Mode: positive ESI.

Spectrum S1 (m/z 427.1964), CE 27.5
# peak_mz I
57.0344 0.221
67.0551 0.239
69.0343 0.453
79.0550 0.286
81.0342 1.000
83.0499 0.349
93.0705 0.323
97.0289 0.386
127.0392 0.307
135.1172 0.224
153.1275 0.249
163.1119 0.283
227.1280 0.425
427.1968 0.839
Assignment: Best ion formula, uncertain: C21H31O9+.
Peaks:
- 57.0344 C3H5O+
- 67.0551 C5H7+
- 69.0343 C4H5O+
- 79.0550 C6H7+
- 81.0342 C5H5O+
- 83.0499 C5H7O+
- 93.0705 C7H9+
- 97.0289 C5H5O2+
- 127.0392 C6H7O3+
- 135.1172 C10H15+
- 153.1275 C10H17O+
- 163.1119 C11H15O+
- 227.1280 C12H19O4+
- 427.1968 precursor

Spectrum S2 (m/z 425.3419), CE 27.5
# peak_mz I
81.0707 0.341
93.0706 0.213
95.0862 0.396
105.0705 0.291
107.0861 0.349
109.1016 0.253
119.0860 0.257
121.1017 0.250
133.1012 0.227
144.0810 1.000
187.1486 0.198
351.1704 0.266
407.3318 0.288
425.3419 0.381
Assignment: Composition C29H45O2+; not identified further.
Peaks:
- 81.0707 C6H9+
- 93.0706 C7H9+
- 95.0862 C7H11+
- 105.0705 C8H9+
- 107.0861 C8H11+
- 109.1016 C8H13+
- 119.0860 C9H11+
- 121.1017 C9H13+
- 133.1012 C10H13+
- 187.1486 C14H19+
- 407.3318 C29H43O+ (H2O lost)
- 425.3419 precursor

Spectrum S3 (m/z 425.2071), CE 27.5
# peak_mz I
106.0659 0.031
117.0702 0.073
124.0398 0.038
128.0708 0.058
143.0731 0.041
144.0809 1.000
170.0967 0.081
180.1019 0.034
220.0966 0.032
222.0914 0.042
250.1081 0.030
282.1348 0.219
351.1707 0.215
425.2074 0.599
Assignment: Ion C24H29N2O5+, likely [M+H]+ of C24H28N2O5; structure open.
Possible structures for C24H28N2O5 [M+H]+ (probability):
- benazepril, CCOC(=O)C(CCc1ccccc1)NC1CCc2ccccc2N(CC(=O)O)C1=O: 0.35
- something else: 0.65
Peaks:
- 117.0702 C9H9+
- 128.0708 C6H10NO2+
- 144.0809 C10H10N+
- 170.0967 C12H12N+
- 222.0914 C15H12NO+
- 282.1348 C14H20NO5+
- 351.1707 C21H23N2O3+ (C3H6O2 lost)
- 425.2074 precursor

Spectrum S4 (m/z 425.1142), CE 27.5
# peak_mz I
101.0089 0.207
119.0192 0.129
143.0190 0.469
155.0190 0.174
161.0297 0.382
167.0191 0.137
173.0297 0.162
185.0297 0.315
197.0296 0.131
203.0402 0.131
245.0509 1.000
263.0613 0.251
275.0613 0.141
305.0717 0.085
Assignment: Neutral losses: C6H10O5 to 263.0613, C6H12O6 to 245.0509, C12H20O10 to 101.0089. Tentative formulas, best first: C20H22N2NaO5S+ (96% of fragment height). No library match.

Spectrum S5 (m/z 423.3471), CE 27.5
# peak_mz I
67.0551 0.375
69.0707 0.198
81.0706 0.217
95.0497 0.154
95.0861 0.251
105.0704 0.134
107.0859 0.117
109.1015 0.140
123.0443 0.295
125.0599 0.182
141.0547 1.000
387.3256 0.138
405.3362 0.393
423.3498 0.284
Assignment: Ion C26H47O4+, likely [M+H]+ of C26H46O4; structure open.
Peaks:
- 67.0551 C5H7+
- 69.0707 C5H9+
- 81.0706 C6H9+
- 95.0497 C6H7O+
- 95.0861 C7H11+
- 105.0704 C8H9+
- 107.0859 C8H11+
- 109.1015 C8H13+
- 123.0443 C7H7O2+
- 125.0599 C7H9O2+
- 141.0547 C7H9O3+
- 387.3256 C26H43O2+ (2 H2O lost)
- 405.3362 C26H45O3+ (H2O lost)
- 423.3498 precursor

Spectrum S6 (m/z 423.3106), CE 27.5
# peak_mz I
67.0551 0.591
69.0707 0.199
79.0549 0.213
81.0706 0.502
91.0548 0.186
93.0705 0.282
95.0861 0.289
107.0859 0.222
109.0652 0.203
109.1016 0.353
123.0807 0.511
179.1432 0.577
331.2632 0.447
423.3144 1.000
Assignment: Fragments with one fitting formula: 123.0807 C8H11O+, 109.1016 C8H13+, 109.0652 C7H9O+, 107.0859 C8H11+, 95.0861 C7H11+, 93.0705 C7H9+, 91.0548 C7H7+, 81.0706 C6H9+, 79.0549 C6H7+. Commonly read as 91.0548 (benzyl or tropylium), though other structures fit. Formula: undetermined. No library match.

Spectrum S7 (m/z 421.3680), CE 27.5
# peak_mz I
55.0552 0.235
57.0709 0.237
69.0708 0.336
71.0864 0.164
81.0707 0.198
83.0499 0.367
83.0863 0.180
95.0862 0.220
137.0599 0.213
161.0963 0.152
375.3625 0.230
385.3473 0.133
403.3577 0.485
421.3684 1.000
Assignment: Ion C27H49O3+, likely [M+H]+ of C27H48O3; structure open.
Peaks:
- 55.0552 C4H7+
- 57.0709 C4H9+
- 69.0708 C5H9+
- 71.0864 C5H11+
- 81.0707 C6H9+
- 83.0499 C5H7O+
- 83.0863 C6H11+
- 95.0862 C7H11+
- 137.0599 C8H9O2+
- 161.0963 C11H13O+
- 375.3625 C26H47O+ (CH2O2 lost)
- 385.3473 C27H45O+ (2 H2O lost)
- 403.3577 C27H47O2+ (H2O lost)
- 421.3684 precursor

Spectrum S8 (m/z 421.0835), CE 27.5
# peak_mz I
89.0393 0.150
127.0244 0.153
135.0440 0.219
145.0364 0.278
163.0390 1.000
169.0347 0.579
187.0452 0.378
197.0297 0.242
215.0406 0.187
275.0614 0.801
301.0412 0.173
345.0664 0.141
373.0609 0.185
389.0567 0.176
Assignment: Fragments with one fitting formula: 89.0393 C7H5+. Tentative formulas, best first: C13H17N4O12+ (84% of fragment height). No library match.

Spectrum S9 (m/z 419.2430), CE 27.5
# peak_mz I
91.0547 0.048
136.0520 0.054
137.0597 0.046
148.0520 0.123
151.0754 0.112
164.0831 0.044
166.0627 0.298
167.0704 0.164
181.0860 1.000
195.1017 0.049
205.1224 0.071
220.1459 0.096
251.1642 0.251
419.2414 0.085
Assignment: Tentatively COc1cc(CC(C)C(C)Cc2cc(OC)c(OC)c(OC)c2)cc(OC)c1OC or a related isomer (C24H34O6, [M+H]+).
Possible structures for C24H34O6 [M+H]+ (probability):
- COc1cc(CC(C)C(C)Cc2cc(OC)c(OC)c(OC)c2)cc(OC)c1OC: 0.41
- something else: 0.59
Peaks:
- 91.0547 C7H7+
- 137.0597 C8H9O2+
- 148.0520 C9H8O2+•
- 151.0754 C9H11O2+
- 166.0627 C9H10O3+•
- 167.0704 C9H11O3+
- 181.0860 C10H13O3+
- 195.1017 C11H15O3+
- 205.1224 C13H17O2+
- 251.1642 C15H23O3+
- 419.2414 precursor

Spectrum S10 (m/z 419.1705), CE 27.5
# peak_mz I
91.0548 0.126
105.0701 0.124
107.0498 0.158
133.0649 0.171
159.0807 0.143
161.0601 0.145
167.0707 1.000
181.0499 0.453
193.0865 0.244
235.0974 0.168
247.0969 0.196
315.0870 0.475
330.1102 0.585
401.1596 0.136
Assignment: [M+H]+ of C22H26O8; probably syringaresinol, COc1cc(C2OCC3C(c4cc(OC)c(O)c(OC)c4)OCC23)cc(OC)c1O or a near isomer.
Possible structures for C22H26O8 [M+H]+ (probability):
- syringaresinol, COc1cc(C2OCC3C(c4cc(OC)c(O)c(OC)c4)OCC23)cc(OC)c1O: 0.47
- something else: 0.53
Peaks:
- 91.0548 C7H7+
- 105.0701 C8H9+
- 107.0498 C7H7O+
- 133.0649 C9H9O+
- 159.0807 C11H11O+
- 161.0601 C10H9O2+
- 167.0707 C9H11O3+
- 181.0499 C9H9O4+
- 193.0865 C11H13O3+
- 235.0974 C13H15O4+
- 247.0969 C14H15O4+
- 315.0870 C17H15O6+
- 330.1102 C18H18O6+•
- 401.1596 C22H25O7+ (H2O lost)

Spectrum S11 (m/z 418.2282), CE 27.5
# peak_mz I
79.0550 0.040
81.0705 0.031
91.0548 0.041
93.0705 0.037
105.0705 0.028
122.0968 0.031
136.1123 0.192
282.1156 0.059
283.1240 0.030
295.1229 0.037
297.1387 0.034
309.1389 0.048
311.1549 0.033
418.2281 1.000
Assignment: Best ion formula, uncertain: C29H28N3+.
Possible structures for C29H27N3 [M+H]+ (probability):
- C=NC(=CC(=NC1C=CC=CC1C)c1cccc(C)c1)c1cccc(-c2cccnc2)c1: 0.14
- CC(c1ccccc1)C1(N)CCCc2c1[nH]c1ccc(-c3cccc4ncccc34)cc21: 0.05
- CC(NC1CCCc2c1[nH]c1ccc(-c3cccc4ncccc34)cc21)c1ccccc1: 0.03
- something else: 0.78
Peaks:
- 79.0550 C6H7+
- 81.0705 C6H9+
- 91.0548 C7H7+
- 93.0705 C7H9+
- 105.0705 C8H9+
- 122.0968 C8H12N+
- 136.1123 C9H14N+
- 282.1156 C20H14N2+•
- 283.1240 C20H15N2+
- 295.1229 C21H15N2+
- 297.1387 C21H17N2+
- 309.1389 C22H17N2+
- 311.1549 C22H19N2+
- 418.2281 precursor

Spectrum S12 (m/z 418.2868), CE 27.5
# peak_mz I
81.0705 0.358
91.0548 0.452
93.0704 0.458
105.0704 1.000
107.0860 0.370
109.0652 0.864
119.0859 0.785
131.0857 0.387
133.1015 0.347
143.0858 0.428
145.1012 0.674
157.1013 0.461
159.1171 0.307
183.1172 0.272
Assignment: Fragments with one fitting formula: 159.1171 C12H15+, 157.1013 C12H13+, 145.1012 C11H13+, 143.0858 C11H11+, 133.1015 C10H13+, 131.0857 C10H11+, 119.0859 C9H11+, 109.0652 C7H9O+, 107.0860 C8H11+, 105.0704 C8H9+, 93.0704 C7H9+, 91.0548 C7H7+, 81.0705 C6H9+. Commonly read as 91.0548 (benzyl or tropylium), though other structures fit. Tentative formulas, best first: C26H41ClNO+ (100% of fragment height). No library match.

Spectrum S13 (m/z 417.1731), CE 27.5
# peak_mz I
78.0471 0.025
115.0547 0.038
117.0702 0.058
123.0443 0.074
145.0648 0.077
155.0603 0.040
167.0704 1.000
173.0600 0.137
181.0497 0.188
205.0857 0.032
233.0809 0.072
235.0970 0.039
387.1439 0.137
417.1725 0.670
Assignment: Fragments with one fitting formula: 123.0443 C7H7O2+, 117.0702 C9H9+. Tentative formulas, best first: C23H29O5S+ (89% of fragment height). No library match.

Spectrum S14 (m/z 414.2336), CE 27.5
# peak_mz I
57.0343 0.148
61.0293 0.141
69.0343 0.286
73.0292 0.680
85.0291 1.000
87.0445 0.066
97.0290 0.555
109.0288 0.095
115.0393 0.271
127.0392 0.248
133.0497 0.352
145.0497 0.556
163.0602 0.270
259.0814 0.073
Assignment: Tentatively hexyl 6-O-pentopyranosylhexopyranoside, CCCCCCOC1OC(COC2OCC(O)C(O)C2O)C(O)C(O)C1O or a related isomer (C17H32O10, [M+NH4]+).
Possible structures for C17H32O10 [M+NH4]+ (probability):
- hexyl 6-O-pentopyranosylhexopyranoside, CCCCCCOC1OC(COC2OCC(O)C(O)C2O)C(O)C(O)C1O: 0.42
- 1-Hexanol arabinosylglucoside, CCCCCCOC1OC(COC2OC(CO)C(O)C2O)C(O)C(O)C1O: 0.09
- something else: 0.49
Peaks:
- 57.0343 C3H5O+
- 61.0293 C2H5O2+
- 69.0343 C4H5O+
- 73.0292 C3H5O2+
- 85.0291 C4H5O2+
- 87.0445 C4H7O2+
- 97.0290 C5H5O2+
- 109.0288 C6H5O2+
- 115.0393 C5H7O3+
- 127.0392 C6H7O3+
- 133.0497 C5H9O4+
- 145.0497 C6H9O4+
- 163.0602 C6H11O5+

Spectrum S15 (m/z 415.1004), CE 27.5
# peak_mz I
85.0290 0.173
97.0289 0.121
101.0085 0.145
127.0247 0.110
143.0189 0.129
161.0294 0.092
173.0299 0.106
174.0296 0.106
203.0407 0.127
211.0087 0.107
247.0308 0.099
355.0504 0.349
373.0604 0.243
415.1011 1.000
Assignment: Fragments with one fitting formula: 97.0289 C5H5O2+, 85.0290 C4H5O2+. Formula: undetermined. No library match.

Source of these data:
Source given for the study: Nyssa sinensis
MS platform: Q Exactive
Title: Reference metabolome of Nyssa sinensis, several tissues, redundant spectra removed
